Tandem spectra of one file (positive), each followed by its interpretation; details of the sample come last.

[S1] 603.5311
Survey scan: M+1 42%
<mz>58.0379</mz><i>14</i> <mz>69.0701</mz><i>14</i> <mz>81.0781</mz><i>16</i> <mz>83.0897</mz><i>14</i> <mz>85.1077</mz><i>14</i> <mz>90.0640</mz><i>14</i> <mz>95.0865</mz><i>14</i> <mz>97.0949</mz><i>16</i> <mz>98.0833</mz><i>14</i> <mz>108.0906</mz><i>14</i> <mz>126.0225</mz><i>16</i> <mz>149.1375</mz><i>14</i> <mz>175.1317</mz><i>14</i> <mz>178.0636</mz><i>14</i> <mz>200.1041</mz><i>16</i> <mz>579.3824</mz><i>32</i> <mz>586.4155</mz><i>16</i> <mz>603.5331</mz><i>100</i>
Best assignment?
Tentative composition C39H71O4+. This spectrum alone may not be enough to confirm it. Some main peaks are unassigned, so the spectrum may be mixed. Retention 608 s.

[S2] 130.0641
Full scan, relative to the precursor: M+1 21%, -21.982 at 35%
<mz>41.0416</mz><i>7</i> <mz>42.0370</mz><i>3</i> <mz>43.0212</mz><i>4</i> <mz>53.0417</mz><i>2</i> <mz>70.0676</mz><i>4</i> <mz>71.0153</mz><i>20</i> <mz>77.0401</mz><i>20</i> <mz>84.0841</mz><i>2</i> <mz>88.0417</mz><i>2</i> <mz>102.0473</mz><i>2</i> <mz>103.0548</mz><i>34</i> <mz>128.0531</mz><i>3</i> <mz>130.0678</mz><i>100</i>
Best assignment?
Precursor loses HCN to 103.0548. By mass alone: 77.0401 C6H5+. Retention 611 s.

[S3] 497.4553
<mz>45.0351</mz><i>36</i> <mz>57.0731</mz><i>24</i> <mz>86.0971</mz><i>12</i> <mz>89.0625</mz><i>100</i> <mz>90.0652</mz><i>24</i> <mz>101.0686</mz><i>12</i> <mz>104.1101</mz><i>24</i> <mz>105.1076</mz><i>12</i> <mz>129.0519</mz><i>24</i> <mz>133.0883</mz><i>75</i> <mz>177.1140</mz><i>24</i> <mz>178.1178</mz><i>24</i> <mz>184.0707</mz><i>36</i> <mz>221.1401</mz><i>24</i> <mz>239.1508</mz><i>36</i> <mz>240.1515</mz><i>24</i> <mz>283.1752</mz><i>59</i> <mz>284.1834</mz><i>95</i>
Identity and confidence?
By mass alone: 86.0971 C5H12N+, 45.0351 C2H5O+. Retention 617 s.

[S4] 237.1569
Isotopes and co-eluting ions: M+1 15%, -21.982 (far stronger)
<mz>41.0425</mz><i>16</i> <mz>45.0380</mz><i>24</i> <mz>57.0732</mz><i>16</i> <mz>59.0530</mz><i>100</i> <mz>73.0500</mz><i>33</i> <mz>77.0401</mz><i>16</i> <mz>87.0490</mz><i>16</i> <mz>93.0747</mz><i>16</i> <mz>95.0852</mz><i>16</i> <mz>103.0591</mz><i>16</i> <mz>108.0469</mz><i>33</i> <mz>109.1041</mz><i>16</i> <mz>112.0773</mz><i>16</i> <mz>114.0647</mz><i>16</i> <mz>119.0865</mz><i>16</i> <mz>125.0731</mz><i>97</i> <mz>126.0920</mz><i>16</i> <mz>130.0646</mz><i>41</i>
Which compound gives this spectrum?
No confident match or formula. Retention 612 s.

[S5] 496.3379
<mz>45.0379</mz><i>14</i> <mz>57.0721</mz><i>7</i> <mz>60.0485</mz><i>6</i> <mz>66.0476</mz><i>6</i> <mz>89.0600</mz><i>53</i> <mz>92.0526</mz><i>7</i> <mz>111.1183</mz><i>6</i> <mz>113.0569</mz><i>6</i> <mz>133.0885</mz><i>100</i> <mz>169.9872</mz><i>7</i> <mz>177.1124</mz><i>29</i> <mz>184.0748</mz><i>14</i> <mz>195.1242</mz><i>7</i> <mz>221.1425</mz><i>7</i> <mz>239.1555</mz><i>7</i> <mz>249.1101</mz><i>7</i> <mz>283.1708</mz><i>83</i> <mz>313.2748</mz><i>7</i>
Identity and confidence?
By mass alone: 111.1183 C8H15+, 89.0600 C4H9O2+. Possible markers: 89.0600 (polyethylene glycol unit). Ranked ion formulas (unconfirmed): C24H51NO7P+, score 0.25. Retention 607 s.

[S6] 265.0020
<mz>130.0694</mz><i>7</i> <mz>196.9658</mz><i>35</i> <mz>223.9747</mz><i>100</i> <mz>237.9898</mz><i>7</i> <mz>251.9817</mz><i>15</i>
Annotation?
Ranked ion formulas (unconfirmed): C10H8F2KN2S+, score 0.49. Retention 605 s.

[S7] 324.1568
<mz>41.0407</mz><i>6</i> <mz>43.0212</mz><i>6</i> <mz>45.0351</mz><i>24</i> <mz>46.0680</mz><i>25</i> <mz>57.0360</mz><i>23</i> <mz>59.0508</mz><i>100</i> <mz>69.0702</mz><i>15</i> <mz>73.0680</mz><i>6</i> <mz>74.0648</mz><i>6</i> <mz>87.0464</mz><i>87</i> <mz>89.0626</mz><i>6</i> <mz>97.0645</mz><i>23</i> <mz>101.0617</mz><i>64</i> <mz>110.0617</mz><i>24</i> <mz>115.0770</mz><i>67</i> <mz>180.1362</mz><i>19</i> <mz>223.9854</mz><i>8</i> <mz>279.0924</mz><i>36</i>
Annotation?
By mass alone: 101.0617 C5H9O2+, 69.0702 C5H9+, 59.0508 C3H7O+, 45.0351 C2H5O+. Retention 640 s.

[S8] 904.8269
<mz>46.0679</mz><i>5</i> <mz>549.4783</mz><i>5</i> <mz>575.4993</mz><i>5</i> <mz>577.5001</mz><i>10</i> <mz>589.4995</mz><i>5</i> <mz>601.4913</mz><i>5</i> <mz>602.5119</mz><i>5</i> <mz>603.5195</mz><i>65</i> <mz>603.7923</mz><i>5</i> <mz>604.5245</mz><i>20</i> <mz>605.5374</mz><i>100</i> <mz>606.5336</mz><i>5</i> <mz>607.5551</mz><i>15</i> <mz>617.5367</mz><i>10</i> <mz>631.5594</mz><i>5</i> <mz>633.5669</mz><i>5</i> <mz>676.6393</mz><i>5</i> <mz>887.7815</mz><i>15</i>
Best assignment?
Tentative composition C57H110NO6+. Likely class: Glycerolipids. Retention 606 s.

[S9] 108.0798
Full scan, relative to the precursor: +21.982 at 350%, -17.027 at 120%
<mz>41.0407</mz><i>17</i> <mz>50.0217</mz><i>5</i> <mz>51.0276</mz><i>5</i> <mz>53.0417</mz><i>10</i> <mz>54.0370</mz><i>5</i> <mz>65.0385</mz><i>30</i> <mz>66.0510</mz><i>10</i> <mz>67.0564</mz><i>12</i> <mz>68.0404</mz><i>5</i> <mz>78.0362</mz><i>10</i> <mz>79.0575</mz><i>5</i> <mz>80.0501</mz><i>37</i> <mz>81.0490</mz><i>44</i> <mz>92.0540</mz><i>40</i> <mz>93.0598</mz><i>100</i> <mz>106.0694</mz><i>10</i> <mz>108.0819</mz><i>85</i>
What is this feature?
Precursor loses C2H4 to 80.0501. Composition C7H10N+; not identified further. This scan alone may not settle the call. Some main peaks are unassigned, so the spectrum may be mixed. Retention 609 s.

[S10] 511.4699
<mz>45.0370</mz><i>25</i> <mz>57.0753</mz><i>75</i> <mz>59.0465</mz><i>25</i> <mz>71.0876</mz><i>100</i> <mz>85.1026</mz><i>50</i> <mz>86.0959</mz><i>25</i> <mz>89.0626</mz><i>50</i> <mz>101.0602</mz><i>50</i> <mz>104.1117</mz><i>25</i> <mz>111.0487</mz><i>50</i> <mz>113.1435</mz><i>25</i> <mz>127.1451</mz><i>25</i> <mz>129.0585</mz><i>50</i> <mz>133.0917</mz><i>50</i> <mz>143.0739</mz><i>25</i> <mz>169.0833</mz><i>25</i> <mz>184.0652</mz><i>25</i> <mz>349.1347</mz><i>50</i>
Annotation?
By mass alone: 86.0959 C5H12N+, 85.1026 C6H13+, 71.0876 C5H11+. Possible markers: 86.0959 (leucine or isoleucine immonium). Retention 663 s.

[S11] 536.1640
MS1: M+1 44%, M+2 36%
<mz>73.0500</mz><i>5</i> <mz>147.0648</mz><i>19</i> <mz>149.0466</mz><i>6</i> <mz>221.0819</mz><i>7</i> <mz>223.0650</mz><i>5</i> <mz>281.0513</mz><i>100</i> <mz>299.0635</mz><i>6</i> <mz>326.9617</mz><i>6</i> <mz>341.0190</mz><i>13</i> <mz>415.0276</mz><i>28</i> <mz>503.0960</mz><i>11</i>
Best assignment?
Likely siloxane background ion. Retention 606 s.

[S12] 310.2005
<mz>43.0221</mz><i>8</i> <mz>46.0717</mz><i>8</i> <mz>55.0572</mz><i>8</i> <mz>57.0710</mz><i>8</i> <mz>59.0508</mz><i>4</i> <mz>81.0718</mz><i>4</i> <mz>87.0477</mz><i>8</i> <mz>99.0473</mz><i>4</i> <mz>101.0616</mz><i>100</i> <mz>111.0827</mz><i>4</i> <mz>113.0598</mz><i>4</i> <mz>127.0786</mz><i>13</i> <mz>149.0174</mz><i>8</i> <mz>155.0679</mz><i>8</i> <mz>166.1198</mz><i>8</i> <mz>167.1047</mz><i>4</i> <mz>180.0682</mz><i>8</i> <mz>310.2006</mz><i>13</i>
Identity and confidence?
Tentative composition C17H28NO4+. This scan alone may not settle the call. Retention 605 s.

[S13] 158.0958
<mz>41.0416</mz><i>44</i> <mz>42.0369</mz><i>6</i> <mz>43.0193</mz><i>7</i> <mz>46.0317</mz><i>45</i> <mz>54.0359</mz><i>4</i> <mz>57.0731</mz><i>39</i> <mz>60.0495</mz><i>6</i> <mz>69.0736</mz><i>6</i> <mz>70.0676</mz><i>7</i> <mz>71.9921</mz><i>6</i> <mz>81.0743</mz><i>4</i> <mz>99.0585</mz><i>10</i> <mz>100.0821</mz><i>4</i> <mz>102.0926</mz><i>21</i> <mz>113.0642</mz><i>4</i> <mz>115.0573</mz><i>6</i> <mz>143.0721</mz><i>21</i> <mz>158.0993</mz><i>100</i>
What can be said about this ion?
Tentative composition C11H12N+. This spectrum alone may not be enough to confirm it. Some main peaks are unassigned, so the spectrum may be mixed. Retention 612 s.

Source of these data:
Organism: Haliotis discus hannai
Instrument: ABI Sciex 5600 TripleTOF
Study design: Juvenile Pacific abalone were acclimated at 10 °C or 30 °C for 62 days, then exposed to acute 31 °C heat stress. Hepatopancreas metabolomes were compared before and after heat exposure to study metabolic adaptation to heat.
Method: positive ion mode, HILIC
Material: hepatopancreas
Acclimation: 30 °C for 62 days
Treatment: 31 °C acute heat for 3 hours
Sample metadata: heat exposure: group H exposure to 31°C for 3hours
Title: Metabolomics Adaptation of Juvenile Pacific Abalone Haliotis discus hannai to Heat Stress
